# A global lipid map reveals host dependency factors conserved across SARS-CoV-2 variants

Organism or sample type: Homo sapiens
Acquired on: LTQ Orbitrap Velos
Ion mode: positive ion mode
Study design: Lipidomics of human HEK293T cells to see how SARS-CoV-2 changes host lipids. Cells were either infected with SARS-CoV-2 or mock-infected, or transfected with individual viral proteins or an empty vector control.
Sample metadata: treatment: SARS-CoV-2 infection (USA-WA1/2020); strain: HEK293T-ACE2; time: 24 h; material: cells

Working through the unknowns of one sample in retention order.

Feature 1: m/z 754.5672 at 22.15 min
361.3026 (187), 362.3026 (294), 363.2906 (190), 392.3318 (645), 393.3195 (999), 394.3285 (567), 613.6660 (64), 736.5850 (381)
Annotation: Best ion formula, uncertain: C43H79NO7P+. What was isolated is the M+2 isotope of that ion.

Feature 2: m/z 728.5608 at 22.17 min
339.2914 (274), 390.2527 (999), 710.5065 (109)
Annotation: Best ion formula, uncertain: C41H79NO7P+.

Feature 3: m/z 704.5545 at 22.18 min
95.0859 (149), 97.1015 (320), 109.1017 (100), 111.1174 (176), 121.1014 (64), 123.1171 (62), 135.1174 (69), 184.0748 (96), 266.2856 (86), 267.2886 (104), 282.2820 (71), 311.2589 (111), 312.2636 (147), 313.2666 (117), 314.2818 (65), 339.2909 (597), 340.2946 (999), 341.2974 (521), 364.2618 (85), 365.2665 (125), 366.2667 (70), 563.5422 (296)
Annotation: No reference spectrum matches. Formula: undetermined. Low-mass fragments fit 135.1174 C10H15+, 123.1171 C9H15+, 121.1014 C9H13+, 111.1174 C8H15+, 109.1017 C8H13+, 97.1015 C7H13+, 95.0859 C7H11+.

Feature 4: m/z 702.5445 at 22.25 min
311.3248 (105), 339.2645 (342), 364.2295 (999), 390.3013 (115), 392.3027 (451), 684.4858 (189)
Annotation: Best ion formula, uncertain: C39H77NO7P+. A better scan would help confirm this.

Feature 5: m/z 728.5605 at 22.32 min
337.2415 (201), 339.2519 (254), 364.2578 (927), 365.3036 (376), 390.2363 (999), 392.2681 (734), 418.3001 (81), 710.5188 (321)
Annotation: Best ion formula, uncertain: C41H79NO7P+. A better scan would help confirm this.

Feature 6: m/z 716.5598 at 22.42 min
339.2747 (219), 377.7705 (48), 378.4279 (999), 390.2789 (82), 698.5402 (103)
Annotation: Ion formula C40H79NO7P+; adduct and structure open. A better scan would help confirm this. Much of the strong signal is not assigned to this ion.

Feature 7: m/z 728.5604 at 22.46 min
266.3291 (32), 337.2922 (165), 339.3126 (58), 364.2893 (999), 365.3348 (362), 390.2808 (231, C27H36NO+), 392.2866 (618), 710.6209 (231)
Annotation: Best ion formula, uncertain: C41H79NO7P+. Class: Glycerophospholipids. Confidence 0.71.

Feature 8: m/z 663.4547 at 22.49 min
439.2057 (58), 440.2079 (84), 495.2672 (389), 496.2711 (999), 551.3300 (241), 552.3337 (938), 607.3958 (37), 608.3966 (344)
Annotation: Likely Tris(2,4-di-tert-butylphenyl)phosphate, CC(C)(C)c1ccc(OP(=O)(Oc2ccc(C(C)(C)C)cc2C(C)(C)C)Oc2ccc(C(C)(C)C)cc2C(C)(C)C)c(C(C)(C)C)c1 (C42H63O4P, [M+H]+).

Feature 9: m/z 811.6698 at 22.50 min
184.0296 (999, C8H9O3P+•), 628.6180 (32), 751.7700 (40), 752.5671 (161), 793.1080 (40), 793.7472 (167)
Annotation: A weak lead: SM 42:3;O2, C47H91N2O6P, [M+H]+. A better scan would help confirm this. Confidence 0.67.

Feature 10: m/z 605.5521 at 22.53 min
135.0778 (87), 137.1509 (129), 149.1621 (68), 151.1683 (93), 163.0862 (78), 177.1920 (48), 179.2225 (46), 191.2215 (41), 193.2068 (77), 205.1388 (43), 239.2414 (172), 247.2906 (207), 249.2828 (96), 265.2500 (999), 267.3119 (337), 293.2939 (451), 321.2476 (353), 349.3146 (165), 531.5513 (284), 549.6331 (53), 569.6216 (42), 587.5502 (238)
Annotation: Best ion formula, uncertain: C39H73O4+.

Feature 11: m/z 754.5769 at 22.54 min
364.2383 (999), 365.3022 (191), 378.3863 (74), 390.2688 (702), 391.3282 (511), 613.5922 (79, C42H77O2+ (loss of CH4NO5P)), 736.5745 (245)
Annotation: Best ion formula, uncertain: C43H81NO7P+. Class: Glycerophospholipids. Confidence 0.76.

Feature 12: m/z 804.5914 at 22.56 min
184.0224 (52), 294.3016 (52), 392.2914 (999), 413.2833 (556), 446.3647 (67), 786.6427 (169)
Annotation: Best ion formula, uncertain: C47H83NO7P+. A better scan would help confirm this.

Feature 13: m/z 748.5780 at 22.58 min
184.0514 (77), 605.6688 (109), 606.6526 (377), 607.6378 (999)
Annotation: Best ion formula, uncertain: C41H81NO8P+. What was isolated is the M+2 isotope of that ion.

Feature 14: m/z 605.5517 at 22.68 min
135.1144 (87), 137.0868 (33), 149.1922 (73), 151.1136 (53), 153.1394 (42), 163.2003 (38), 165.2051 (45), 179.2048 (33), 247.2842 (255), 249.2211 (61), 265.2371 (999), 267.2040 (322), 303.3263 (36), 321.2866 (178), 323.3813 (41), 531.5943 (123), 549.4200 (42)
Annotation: Best ion formula, uncertain: C39H73O4+. Much of the strong signal is not assigned to this ion.

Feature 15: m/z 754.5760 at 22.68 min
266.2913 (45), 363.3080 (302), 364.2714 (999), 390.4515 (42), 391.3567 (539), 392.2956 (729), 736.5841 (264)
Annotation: Best ion formula, uncertain: C43H81NO7P+.

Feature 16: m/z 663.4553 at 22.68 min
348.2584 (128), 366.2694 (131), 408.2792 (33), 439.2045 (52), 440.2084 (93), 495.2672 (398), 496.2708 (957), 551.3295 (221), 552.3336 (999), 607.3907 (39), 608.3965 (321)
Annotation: Likely Tris(2,4-di-tert-butylphenyl)phosphate, CC(C)(C)c1ccc(OP(=O)(Oc2ccc(C(C)(C)C)cc2C(C)(C)C)Oc2ccc(C(C)(C)C)cc2C(C)(C)C)c(C(C)(C)C)c1 (C42H63O4P, [M+H]+).

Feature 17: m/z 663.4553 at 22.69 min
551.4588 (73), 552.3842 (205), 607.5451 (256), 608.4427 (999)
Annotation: Ion formula C42H64O4P+; adduct and structure open. A better scan would help confirm this. Much of the strong signal is not assigned to this ion.

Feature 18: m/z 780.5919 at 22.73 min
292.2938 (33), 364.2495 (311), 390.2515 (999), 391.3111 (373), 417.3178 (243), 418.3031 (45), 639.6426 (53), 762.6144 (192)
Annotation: Ion formula C45H83NO7P+; adduct and structure open.

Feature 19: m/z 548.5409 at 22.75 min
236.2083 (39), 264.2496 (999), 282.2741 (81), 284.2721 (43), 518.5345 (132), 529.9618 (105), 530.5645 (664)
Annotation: Ion formula C36H70NO2+; adduct and structure open. A better scan would help confirm this. Much of the strong signal is not assigned to this ion.

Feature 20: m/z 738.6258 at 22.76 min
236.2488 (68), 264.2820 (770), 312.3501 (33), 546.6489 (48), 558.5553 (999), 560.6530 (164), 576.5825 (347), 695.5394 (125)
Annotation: Ion formula C44H84NO7+; adduct and structure open. A better scan would help confirm this.

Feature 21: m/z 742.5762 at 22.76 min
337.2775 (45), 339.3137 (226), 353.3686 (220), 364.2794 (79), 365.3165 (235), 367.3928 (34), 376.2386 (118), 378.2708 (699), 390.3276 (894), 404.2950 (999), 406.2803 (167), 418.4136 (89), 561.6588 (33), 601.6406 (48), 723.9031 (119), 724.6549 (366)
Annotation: Probably PE 37:1, C42H82NO8P, as [M+H-H2O]+. Confidence 0.79.

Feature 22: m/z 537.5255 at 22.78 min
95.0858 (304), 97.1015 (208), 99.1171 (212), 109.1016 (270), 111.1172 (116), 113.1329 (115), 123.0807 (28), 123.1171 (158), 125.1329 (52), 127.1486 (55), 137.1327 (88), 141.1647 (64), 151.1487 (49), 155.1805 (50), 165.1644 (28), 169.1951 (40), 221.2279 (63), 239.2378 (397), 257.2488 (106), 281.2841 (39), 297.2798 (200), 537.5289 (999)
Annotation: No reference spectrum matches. Candidate ion formulas, none certain: C35H69O3+, score 0.89. Top candidate: [M+H]+ of C35H68O3. Under C35H69O3+: peaks explained: 297.2798 C19H37O2+, 281.2841 C19H37O+, 257.2488 C16H33O2+, 239.2378 C16H31O+, 221.2279 C16H29+, 169.1951 C12H25+, 165.1644 C12H21+, 155.1805 C11H23+, 151.1487 C11H19+, 141.1647 C10H21+, 137.1327 C10H17+, 127.1486 C9H19+, 125.1329 C9H17+, 123.1171 C9H15+, 123.0807 C8H11O+, 113.1329 C8H17+, 111.1172 C8H15+, 109.1016 C8H13+, 99.1171 C7H15+, 97.1015 C7H13+, 95.0858 C7H11+.
